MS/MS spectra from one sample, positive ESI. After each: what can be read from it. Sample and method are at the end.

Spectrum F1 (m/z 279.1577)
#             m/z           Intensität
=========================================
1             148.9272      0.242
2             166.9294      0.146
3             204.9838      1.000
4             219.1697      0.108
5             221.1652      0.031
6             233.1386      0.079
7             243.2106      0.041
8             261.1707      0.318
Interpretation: The ion is C16H23O4+. This scan alone may not settle the call. Some main peaks are unassigned, so the spectrum may be mixed. RT = 20.6 min

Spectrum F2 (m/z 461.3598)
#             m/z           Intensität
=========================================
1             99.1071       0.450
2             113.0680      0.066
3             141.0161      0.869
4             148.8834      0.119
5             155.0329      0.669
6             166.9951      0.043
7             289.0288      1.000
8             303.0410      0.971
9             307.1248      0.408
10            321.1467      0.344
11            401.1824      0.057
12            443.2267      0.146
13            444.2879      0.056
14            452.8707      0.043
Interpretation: Best ion formula, uncertain: C29H49O4+. This scan alone may not settle the call. Some main peaks are unassigned, so the spectrum may be mixed. RT = 18.1 min

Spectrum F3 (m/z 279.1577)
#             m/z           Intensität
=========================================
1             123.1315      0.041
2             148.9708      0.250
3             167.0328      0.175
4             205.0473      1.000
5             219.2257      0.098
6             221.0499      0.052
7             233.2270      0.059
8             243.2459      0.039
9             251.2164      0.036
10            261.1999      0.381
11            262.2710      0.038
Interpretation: Best ion formula, uncertain: C16H23O4+. This scan alone may not settle the call. Some main peaks are unassigned, so the spectrum may be mixed. RT = 18.3 min

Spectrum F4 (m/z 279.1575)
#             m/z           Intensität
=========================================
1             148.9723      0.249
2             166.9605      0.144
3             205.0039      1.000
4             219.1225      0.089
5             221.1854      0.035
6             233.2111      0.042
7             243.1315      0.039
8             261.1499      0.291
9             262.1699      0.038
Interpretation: The ion is C16H23O4+. This scan alone may not settle the call. Some main peaks are unassigned, so the spectrum may be mixed. RT = 22.3 min

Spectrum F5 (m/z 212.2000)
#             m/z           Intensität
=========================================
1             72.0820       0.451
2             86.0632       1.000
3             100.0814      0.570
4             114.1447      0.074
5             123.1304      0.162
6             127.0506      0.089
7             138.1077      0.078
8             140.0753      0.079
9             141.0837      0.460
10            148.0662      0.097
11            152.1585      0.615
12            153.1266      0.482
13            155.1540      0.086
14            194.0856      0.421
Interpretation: Best ion formula, uncertain: C13H26NO+. Some main peaks are unassigned, so the spectrum may be mixed. RT = 23.0 min

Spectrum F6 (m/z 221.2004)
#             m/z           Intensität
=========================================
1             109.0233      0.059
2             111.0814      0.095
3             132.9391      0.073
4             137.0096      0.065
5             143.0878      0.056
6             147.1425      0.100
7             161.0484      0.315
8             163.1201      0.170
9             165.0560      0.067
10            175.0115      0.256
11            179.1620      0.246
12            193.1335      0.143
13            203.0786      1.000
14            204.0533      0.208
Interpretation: Formula: undetermined. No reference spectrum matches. RT = 20.6 min

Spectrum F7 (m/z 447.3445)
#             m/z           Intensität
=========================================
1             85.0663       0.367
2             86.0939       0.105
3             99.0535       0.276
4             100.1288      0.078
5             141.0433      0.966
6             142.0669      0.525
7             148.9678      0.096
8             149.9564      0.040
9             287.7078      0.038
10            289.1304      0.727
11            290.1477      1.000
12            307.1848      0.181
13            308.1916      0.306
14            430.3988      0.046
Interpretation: Best ion formula, uncertain: C28H47O4+. This scan alone may not settle the call. Some main peaks are unassigned, so the spectrum may be mixed. RT = 19.0 min

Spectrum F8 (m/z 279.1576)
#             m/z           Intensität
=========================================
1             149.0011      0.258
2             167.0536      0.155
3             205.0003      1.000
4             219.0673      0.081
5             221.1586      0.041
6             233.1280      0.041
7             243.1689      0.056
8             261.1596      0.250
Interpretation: The ion is C16H23O4+. This scan alone may not settle the call. Some main peaks are unassigned, so the spectrum may be mixed. RT = 20.0 min

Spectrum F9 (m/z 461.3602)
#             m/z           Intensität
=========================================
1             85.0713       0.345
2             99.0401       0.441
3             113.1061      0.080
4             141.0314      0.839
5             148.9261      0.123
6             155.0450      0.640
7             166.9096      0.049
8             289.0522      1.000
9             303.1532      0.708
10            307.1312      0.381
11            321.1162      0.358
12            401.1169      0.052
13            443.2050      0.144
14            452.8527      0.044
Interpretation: Best ion formula, uncertain: C29H49O4+. This scan alone may not settle the call. Some main peaks are unassigned, so the spectrum may be mixed. RT = 19.2 min

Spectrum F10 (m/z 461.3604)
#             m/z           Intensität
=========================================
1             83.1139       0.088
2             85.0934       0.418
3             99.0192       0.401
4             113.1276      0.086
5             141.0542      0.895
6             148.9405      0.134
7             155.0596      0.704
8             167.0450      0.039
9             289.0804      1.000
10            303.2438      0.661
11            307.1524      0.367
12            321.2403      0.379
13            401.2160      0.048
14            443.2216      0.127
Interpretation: Best ion formula, uncertain: C29H49O4+. This scan alone may not settle the call. Some main peaks are unassigned, so the spectrum may be mixed. RT = 21.0 min

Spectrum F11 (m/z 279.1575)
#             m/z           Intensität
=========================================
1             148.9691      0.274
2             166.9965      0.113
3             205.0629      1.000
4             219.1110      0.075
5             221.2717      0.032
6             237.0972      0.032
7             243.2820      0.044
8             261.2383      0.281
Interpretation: The ion is C16H23O4+. This scan alone may not settle the call. Some main peaks are unassigned, so the spectrum may be mixed. RT = 21.4 min

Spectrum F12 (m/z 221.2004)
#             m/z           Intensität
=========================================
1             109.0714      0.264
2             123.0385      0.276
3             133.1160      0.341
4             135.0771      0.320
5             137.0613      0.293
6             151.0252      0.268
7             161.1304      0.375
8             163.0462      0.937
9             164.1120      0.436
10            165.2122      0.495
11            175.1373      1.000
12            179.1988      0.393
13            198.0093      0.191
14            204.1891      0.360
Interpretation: Best ion formula, uncertain: C14H25N2+. Some main peaks are unassigned, so the spectrum may be mixed. RT = 18.9 min

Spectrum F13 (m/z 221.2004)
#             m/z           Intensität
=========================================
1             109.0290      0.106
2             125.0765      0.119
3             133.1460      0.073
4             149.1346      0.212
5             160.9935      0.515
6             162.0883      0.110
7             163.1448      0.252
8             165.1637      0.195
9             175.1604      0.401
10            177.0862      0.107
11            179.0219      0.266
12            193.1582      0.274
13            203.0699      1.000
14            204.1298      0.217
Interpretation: Fragments with one fitting formula: 165.1637 C12H21+. Formula: undetermined. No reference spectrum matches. RT = 20.2 min

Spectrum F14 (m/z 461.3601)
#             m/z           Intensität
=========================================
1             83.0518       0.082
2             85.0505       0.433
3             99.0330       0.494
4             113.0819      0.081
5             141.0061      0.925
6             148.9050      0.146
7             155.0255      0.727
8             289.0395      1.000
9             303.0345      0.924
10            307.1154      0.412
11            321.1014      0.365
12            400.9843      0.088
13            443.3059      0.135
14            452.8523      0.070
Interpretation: Best ion formula, uncertain: C29H49O4+. This scan alone may not settle the call. Some main peaks are unassigned, so the spectrum may be mixed. RT = 20.0 min

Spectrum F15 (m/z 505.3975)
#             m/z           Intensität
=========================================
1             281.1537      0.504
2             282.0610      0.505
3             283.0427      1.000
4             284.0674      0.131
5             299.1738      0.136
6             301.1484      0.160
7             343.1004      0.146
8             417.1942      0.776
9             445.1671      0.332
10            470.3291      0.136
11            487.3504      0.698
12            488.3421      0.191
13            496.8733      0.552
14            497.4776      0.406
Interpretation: Likely siloxane background ion. This scan alone may not settle the call. (p = 0.88). RT = 18.4 min

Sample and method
Instrument: LTQ Velos ETD
Sample: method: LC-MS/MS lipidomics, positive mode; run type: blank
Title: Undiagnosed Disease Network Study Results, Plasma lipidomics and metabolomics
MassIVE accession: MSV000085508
